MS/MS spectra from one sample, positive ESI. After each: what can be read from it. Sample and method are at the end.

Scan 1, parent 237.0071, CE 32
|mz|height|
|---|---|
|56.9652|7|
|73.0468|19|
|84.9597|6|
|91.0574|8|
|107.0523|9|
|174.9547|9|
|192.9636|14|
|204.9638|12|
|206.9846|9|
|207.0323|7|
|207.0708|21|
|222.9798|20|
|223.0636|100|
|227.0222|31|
Likely siloxane background ion. The spectrum may be mixed. Retention 326 s.

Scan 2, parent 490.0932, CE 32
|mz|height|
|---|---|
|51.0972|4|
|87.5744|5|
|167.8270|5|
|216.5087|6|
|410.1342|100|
The ion is C19H22ClN5NaO5S+. This ion alone may not settle the call. Retention 339 s.

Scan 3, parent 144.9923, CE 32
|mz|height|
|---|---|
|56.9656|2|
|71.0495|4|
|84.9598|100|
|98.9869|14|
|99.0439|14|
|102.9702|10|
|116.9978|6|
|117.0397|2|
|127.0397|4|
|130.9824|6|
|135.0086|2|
Likely inorganic or metal-containing ion. The spectrum may be mixed. Retention 346 s.

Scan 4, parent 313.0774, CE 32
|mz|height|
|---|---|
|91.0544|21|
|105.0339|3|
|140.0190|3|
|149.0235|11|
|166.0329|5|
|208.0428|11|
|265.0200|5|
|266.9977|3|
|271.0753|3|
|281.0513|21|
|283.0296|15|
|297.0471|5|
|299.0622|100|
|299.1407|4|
Small ions: 91.0544 C7H7+. The spectrum may be mixed. Retention 327 s.

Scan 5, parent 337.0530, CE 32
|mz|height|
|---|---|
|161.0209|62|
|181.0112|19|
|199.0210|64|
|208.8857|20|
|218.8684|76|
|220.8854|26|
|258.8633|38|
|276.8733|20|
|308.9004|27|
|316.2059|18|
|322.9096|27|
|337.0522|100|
Ion C13H14NaO9+, likely [M+Na]+ of C13H14O9; structure open. Retention 316 s.

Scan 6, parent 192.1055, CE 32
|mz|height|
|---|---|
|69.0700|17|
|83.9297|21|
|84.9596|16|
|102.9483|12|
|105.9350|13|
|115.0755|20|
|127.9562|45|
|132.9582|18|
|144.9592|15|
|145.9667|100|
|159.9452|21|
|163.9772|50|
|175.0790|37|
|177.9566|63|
Ion formula probably C8H18NO2S+. This spectrum alone may not be enough to confirm it. Some main peaks are unassigned, so the spectrum may be mixed. The spectrum may be mixed. Retention 334 s.

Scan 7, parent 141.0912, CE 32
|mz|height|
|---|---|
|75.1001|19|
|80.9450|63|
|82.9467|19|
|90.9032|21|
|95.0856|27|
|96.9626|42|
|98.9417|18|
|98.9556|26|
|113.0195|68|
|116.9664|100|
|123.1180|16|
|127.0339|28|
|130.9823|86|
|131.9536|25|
Ion formula probably C8H13O2+. This spectrum alone may not be enough to confirm it. Some main peaks are unassigned, so the spectrum may be mixed. The spectrum may be mixed. Retention 325 s.

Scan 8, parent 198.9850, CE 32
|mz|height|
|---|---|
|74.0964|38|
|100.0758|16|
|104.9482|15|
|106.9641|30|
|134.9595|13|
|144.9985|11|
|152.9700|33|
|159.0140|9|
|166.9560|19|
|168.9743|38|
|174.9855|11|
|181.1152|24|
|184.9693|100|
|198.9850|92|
Likely inorganic or metal-containing ion. The spectrum may be mixed. Retention 324 s.

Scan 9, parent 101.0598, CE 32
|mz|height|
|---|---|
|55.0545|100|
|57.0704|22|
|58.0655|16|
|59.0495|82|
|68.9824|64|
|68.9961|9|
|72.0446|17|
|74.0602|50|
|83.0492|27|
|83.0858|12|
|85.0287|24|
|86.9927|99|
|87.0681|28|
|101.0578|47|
[M+H]+ of C5H8O2; best candidate, uncertain: Acetylacetone, CC(=O)CC(C)=O. The spectrum may be mixed. Retention 325 s.

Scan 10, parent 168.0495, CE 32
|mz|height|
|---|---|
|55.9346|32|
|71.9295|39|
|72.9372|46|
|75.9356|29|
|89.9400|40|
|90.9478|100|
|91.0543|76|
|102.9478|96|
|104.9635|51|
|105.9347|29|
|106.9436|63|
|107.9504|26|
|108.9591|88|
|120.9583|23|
Small ions: 91.0543 C7H7+. The spectrum may be mixed. Retention 341 s.

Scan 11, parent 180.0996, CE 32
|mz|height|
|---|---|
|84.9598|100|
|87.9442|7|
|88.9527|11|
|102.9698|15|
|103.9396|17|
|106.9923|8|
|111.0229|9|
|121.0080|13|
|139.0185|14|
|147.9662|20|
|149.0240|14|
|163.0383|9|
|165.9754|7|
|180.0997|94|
The ion is C8H15NNaO2+. This ion alone may not settle the call. Some main peaks are unassigned, so the spectrum may be mixed. Retention 317 s.

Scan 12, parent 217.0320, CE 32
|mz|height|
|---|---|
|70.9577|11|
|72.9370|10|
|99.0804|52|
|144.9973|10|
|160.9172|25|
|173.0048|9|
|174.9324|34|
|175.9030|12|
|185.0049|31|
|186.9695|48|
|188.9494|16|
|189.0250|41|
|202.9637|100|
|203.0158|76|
Ion formula probably C6H10NaO7+. This spectrum alone may not be enough to confirm it. The spectrum may be mixed. Retention 325 s.

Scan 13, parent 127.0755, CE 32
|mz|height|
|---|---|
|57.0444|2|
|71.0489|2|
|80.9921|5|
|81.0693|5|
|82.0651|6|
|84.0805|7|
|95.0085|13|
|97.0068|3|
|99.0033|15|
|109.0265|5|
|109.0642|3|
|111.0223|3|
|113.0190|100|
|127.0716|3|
Ion formula probably C7H11O2+. This ion alone may not settle the call. Some main peaks are unassigned, so the spectrum may be mixed. The spectrum may be mixed. Retention 333 s.

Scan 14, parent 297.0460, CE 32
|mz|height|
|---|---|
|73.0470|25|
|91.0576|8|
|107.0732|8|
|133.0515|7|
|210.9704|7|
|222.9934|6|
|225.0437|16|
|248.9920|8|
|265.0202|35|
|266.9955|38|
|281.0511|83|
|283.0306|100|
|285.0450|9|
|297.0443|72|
Mass differences fit CH4O to 265.0202. Small ions: 133.0515 C6H5N4+. The spectrum may be mixed. Retention 327 s.

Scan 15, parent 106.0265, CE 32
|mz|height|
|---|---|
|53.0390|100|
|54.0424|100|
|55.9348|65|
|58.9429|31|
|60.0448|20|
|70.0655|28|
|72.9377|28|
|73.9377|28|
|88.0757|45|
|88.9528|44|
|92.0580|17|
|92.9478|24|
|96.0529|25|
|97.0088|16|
Small ions: 53.0390 C4H5+. The spectrum may be mixed. Retention 325 s.

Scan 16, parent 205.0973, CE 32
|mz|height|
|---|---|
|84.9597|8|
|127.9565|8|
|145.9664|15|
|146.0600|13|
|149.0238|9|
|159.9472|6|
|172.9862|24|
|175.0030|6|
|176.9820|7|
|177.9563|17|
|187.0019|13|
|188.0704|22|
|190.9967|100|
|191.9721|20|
The ion is C11H13N2O2+. Some main peaks are unassigned, so the spectrum may be mixed. The spectrum may be mixed. Retention 318 s.

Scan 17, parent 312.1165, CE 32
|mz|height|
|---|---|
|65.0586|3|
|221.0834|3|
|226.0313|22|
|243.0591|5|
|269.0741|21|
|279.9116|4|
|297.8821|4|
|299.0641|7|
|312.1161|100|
Tentatively 6-piperazin-1-ylbenzo[b][1,4]benzothiazepin-2-ol, Oc1ccc2c(c1)Sc1ccccc1C(N1CCNCC1)=N2 or a related isomer (C17H17N3OS, [M+H]+). Likely class: Benzothiazepines. Retention 320 s.
Possible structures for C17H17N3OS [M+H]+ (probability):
- 6-piperazin-1-ylbenzo[b][1,4]benzothiazepin-2-ol, Oc1ccc2c(c1)Sc1ccccc1C(N1CCNCC1)=N2: 0.37
- 6-piperazin-1-ylbenzo[b][1,4]benzothiazepin-9-ol, Oc1ccc2c(c1)Sc1ccccc1N=C2N1CCNCC1: 0.04
- something else: 0.59
Assigned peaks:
- 221.0834 = C15H11NO+•
- 226.0313 = C13H8NOS+ (loss of C4H10N2)
- 243.0591 = C13H11N2OS+ (loss of C4H7N)
- 269.0741 = C15H13N2OS+ (loss of C2H5N)
- 312.1161 = C17H18N3OS+ precursor

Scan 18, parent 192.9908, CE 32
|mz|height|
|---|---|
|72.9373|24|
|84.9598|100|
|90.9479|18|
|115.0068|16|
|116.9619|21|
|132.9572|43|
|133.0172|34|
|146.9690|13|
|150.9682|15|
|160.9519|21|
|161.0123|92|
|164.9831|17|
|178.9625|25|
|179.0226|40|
Likely inorganic or metal-containing ion. The spectrum may be mixed. Retention 321 s.

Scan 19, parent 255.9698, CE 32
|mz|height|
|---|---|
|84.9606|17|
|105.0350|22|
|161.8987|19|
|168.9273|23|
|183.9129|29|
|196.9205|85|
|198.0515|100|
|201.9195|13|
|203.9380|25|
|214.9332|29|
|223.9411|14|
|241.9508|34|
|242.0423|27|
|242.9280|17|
Likely inorganic or metal-containing ion. The spectrum may be mixed. Retention 327 s.

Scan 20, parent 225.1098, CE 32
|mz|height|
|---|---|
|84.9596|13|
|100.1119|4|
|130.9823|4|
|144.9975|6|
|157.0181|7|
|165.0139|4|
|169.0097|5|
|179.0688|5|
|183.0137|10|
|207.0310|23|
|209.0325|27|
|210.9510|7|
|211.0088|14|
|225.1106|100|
No confident match or formula. The spectrum may be mixed. Retention 336 s.

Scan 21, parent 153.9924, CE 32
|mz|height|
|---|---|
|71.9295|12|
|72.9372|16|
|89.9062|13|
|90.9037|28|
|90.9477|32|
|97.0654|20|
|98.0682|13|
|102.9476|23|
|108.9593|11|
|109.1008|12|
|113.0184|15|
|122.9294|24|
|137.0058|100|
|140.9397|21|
Likely inorganic or metal-containing ion. The spectrum may be mixed. Retention 336 s.

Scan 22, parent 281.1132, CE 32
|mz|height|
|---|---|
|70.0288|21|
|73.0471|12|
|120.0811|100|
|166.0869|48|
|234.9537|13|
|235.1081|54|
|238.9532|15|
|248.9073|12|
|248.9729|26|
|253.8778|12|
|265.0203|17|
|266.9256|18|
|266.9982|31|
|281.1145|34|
Tentatively Asp-Phe, NC(CC(=O)O)C(=O)NC(Cc1ccccc1)C(=O)O or a related isomer (C13H16N2O5, [M+H]+). Likely class: Carboxylic acids and derivatives. The spectrum may be mixed. Retention 320 s.
Possible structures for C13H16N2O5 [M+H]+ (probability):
- Asp-Phe, NC(CC(=O)O)C(=O)NC(Cc1ccccc1)C(=O)O: 0.23
- beta-aspartyl-phenylalanine, NC(CC(=O)NC(Cc1ccccc1)C(=O)O)C(=O)O: 0.04
- H-phe-asp-oh, NC(Cc1ccccc1)C(=O)NC(CC(=O)O)C(=O)O: 0.03
- something else: 0.70
Assigned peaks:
- 70.0288 = C3H4NO+
- 120.0811 = C8H10N+
- 166.0869 = C9H12NO2+
- 235.1081 = C12H15N2O3+ (loss of CH2O2)
- 281.1145 = C13H17N2O5+ precursor

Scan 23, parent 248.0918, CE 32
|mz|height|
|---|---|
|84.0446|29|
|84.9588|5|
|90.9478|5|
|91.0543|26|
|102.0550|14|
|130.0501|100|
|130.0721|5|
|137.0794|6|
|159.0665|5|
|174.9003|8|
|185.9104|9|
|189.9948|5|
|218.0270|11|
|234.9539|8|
Tentatively N-Phenylacetylglutamic acid, O=C(O)CCC(NC(=O)Cc1ccccc1)C(=O)O or a related isomer (C13H15NO5, [M+H-H2O]+). Likely class: Carboxylic acids and derivatives. A better scan would help confirm this. Retention 342 s.
Possible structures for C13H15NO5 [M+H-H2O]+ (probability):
- N-Phenylacetylglutamic acid, O=C(O)CCC(NC(=O)Cc1ccccc1)C(=O)O: 0.40
- something else: 0.60
Assigned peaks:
- 84.0446 = C4H6NO+
- 91.0543 = C7H7+
- 102.0550 = C4H8NO2+
- 130.0501 = C5H8NO3+

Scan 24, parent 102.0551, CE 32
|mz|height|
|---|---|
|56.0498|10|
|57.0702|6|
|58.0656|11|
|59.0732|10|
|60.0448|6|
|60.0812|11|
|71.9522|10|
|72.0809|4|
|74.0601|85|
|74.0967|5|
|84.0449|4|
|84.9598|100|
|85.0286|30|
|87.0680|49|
Ion C4H8NO2+, likely [M+H]+ of C4H7NO2; structure open. The spectrum may be mixed. Retention 323 s.

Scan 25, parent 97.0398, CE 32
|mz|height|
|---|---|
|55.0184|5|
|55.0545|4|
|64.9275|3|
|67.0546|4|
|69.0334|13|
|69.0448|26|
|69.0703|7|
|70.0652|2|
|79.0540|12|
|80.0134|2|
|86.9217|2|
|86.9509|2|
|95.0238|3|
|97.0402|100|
Ion C4H5N2O+, likely [M+H]+ of C4H4N2O; structure open. The spectrum may be mixed. Retention 338 s.

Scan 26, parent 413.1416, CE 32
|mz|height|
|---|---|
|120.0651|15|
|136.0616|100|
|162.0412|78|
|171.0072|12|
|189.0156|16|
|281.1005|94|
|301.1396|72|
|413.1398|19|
Likely N6-Threonylcarbamoyladenosine, CC(O)C(NC(=O)Nc1ncnc2c1ncn2C1OC(CO)C(O)C1O)C(=O)O (C15H20N6O8, [M+H]+). Likely class: Purine nucleosides. The spectrum may be mixed. Retention 345 s.
Possible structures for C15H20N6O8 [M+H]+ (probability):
- N6-Threonylcarbamoyladenosine, CC(O)C(NC(=O)Nc1ncnc2c1ncn2C1OC(CO)C(O)C1O)C(=O)O: 0.74
- something else: 0.26
Assigned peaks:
- 120.0651 = C4H10NO3+ (piece *NC(C(=O)O)C(C)O)
- 136.0616 = C5H6N5+ protonated adenine
- 162.0412 = C6H4N5O+
- 301.1396 = C13H21N2O6+
- 413.1398 = C15H21N6O8+ precursor

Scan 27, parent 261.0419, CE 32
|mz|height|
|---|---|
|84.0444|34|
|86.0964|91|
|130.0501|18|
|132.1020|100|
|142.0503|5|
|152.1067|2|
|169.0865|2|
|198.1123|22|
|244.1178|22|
Unknown. The spectrum may be mixed. Retention 316 s.

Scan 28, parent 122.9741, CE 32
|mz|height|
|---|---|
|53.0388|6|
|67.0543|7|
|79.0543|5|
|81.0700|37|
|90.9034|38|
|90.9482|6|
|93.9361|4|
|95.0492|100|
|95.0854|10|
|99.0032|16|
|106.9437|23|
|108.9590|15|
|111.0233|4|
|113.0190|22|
Unknown. The spectrum may be mixed. Retention 338 s.

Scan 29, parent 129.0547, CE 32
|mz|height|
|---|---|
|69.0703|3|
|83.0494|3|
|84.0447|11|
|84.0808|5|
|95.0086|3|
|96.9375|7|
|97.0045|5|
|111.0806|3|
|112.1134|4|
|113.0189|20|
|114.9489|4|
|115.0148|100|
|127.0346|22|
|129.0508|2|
Ion formula probably C6H9O3+. Some main peaks are unassigned, so the spectrum may be mixed. The spectrum may be mixed. Retention 345 s.

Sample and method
Source: Homo sapiens
Acquired on: Thermo Q Exactive HF-X Orbitrap
Run type: standard
Material: NIST SRM 1950 blood plasma
Sample: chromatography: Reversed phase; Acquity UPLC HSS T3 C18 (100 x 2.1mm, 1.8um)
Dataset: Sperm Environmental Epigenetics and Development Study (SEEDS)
